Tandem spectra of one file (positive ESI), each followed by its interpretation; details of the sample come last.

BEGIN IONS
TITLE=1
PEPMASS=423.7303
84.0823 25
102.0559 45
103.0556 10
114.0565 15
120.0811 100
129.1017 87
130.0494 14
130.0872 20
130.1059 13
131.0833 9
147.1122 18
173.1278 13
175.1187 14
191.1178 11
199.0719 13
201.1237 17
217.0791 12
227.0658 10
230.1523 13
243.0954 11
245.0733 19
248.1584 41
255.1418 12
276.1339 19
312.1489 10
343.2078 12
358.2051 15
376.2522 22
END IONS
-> Low-mass fragments fit 147.1122 C6H15N2O2+, 130.0494 C5H8NO3+, 120.0811 C8H10N+. No confident formula. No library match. Eluted at 2.7 min.

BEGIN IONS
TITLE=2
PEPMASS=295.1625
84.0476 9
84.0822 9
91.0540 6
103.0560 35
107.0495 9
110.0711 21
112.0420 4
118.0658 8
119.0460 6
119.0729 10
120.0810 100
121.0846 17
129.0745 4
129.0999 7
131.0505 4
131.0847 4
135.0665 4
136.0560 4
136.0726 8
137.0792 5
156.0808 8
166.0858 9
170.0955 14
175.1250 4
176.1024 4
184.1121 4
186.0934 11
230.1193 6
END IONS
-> C15H23N2O4+; most likely C15H22N2O4 as [M+H]+. No structure assigned. Likely class: Carboxylic acids and derivatives. This scan alone may not settle the call. Eluted at 2.7 min.
Assigned peaks: 91.0540 = C7H7+ | 107.0495 = C7H7O+ (C8H16N2O3 lost) | 118.0658 = C8H8N+ (C7H15NO4 lost) | 119.0460 = C3H7N2O3+ (C12H16O lost) | 120.0810 = C8H10N+ (C7H13NO4 lost) | 131.0847 = C10H11+ (C5H12N2O4 lost) | 156.0808 = C11H10N+ (C4H13NO4 lost) | 166.0858 = C9H12NO2+ (C6H11NO2 lost) | 170.0955 = C12H12N+ (C3H11NO4 lost) | 184.1121 = C13H14N+ (C2H9NO4 lost)

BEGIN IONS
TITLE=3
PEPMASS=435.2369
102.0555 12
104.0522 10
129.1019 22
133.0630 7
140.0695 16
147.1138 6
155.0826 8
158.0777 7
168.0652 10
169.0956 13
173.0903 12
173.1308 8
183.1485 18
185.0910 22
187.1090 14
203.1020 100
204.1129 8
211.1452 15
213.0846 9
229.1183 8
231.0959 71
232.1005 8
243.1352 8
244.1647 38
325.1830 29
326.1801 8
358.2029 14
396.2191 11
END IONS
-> Low-mass fragments fit 102.0555 C4H8NO2+. No confident formula. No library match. Eluted at 2.7 min.

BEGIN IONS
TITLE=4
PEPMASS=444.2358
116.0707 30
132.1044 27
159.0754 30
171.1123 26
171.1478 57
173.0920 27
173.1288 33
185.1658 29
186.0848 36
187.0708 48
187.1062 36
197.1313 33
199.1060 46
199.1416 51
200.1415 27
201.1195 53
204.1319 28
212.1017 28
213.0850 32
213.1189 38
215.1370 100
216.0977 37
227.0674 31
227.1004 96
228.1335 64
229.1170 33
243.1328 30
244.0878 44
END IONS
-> Low-mass fragments fit 173.0920 C7H13N2O3+, 116.0707 C5H10NO2+. No confident formula. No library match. Eluted at 2.7 min.

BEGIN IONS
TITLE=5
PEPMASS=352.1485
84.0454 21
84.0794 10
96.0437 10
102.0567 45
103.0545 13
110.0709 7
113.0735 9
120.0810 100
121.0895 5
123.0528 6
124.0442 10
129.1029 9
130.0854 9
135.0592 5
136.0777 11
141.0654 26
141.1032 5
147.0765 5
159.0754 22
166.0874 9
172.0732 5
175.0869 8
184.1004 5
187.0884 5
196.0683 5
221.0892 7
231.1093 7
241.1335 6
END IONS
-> Tentatively Glu-Gly-Phe, NC(CCC(=O)O)C(=O)NCC(=O)NC(Cc1ccccc1)C(=O)O or a related isomer (C16H21N3O6, [M+H]+). Eluted at 2.7 min.
Chance of each structure for C16H21N3O6 [M+H]+: Glu-Gly-Phe, NC(CCC(=O)O)C(=O)NCC(=O)NC(Cc1ccccc1)C(=O)O 0.23 | Gly-Glu-Phe, NCC(=O)NC(CCC(=O)O)C(=O)NC(Cc1ccccc1)C(=O)O 0.11 | Glu-Phe-Gly, NC(CCC(=O)O)C(=O)NC(Cc1ccccc1)C(=O)NCC(=O)O 0.10 | Phe-Glu-Gly, NC(Cc1ccccc1)C(=O)NC(CCC(=O)O)C(=O)NCC(=O)O 0.08 | Phe-Gly-Glu, NC(Cc1ccccc1)C(=O)NCC(=O)NC(CCC(=O)O)C(=O)O 0.05 | none of these 0.43
Assigned peaks: 96.0437 = C5H6NO+ | 103.0545 = C8H7+ | 110.0709 = C5H8N3+ | 120.0810 = C8H10N+ | 129.1029 = C6H13N2O+ | 130.0854 = C6H12NO2+ | 141.0654 = C6H9N2O2+ | 141.1032 = C7H13N2O+ | 147.0765 = C5H11N2O3+ | 175.0869 = C10H11N2O+ (C6H11NO5 lost) | 241.1335 = C15H17N2O+ (CH5NO5 lost)

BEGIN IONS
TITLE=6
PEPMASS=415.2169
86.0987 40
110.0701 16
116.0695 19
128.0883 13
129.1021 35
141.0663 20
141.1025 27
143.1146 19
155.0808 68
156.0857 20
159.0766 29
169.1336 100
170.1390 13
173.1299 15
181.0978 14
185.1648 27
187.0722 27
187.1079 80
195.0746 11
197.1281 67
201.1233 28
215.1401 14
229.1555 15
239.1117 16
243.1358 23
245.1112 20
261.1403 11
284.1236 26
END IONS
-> Low-mass fragments fit 169.1336 C9H17N2O+, 159.0766 C6H11N2O3+, 141.1025 C7H13N2O+. No confident formula. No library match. Eluted at 2.7 min.

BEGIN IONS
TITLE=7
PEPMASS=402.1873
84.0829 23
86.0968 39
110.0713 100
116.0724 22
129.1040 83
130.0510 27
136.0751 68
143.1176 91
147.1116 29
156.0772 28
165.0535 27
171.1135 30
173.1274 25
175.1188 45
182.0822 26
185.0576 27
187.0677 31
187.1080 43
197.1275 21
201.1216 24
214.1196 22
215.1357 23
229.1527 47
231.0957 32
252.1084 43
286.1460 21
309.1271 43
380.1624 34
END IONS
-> Low-mass fragments fit 110.0713 C5H8N3+, 86.0968 C5H12N+. No confident formula. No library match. Eluted at 2.8 min.

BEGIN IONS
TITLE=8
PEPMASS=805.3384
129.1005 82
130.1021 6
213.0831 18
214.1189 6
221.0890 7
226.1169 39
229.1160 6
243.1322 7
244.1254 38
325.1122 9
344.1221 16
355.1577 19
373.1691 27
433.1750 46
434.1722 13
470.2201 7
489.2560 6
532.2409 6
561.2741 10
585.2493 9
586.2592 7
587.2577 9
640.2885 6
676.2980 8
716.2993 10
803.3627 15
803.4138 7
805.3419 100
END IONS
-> Tentative composition C32H53N8O14S+. Eluted at 2.8 min.
Assigned peaks: 213.0831 = C4H13N4O6+ | 214.1189 = C9H16N3O3+ | 244.1254 = C5H18N5O6+ | 676.2980 = C27H46N7O11S+ (C5H7NO3 lost) | 805.3419 = C32H53N8O14S+ (precursor)

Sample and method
Sample origin: Mus musculus
Mass spectrometer: maXis 4G
Preparation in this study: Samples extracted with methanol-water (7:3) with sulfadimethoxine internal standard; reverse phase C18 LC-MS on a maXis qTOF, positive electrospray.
Treatment: vehicle
Extract: methanol-water (7:3)
Material: jejunum
Dataset: Bile acids gavage experiment
